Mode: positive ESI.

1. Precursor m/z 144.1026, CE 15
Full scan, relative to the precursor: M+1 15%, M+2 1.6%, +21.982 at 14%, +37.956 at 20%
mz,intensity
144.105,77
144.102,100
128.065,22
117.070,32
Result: Tentative composition C7H14NO2+. A better scan would help confirm this. Observed at 5.3 min.

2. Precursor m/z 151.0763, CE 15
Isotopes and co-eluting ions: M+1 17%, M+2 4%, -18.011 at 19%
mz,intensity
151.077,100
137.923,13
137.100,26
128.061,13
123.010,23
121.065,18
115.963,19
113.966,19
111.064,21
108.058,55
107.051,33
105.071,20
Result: Ion formula C9H11O2+; adduct and structure open. A better scan would help confirm this. Observed at 5.3 min.

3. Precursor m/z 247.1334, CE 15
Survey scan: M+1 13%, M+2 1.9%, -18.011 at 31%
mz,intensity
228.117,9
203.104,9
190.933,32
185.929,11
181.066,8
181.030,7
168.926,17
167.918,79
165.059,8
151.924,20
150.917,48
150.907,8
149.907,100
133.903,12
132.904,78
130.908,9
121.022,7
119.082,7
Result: Tentative composition C15H19O3+. A better scan would help confirm this. Some main peaks are unassigned, so the spectrum may be mixed. Observed at 5.4 min.

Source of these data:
Acquired on: Waters SYNAPT G2-S
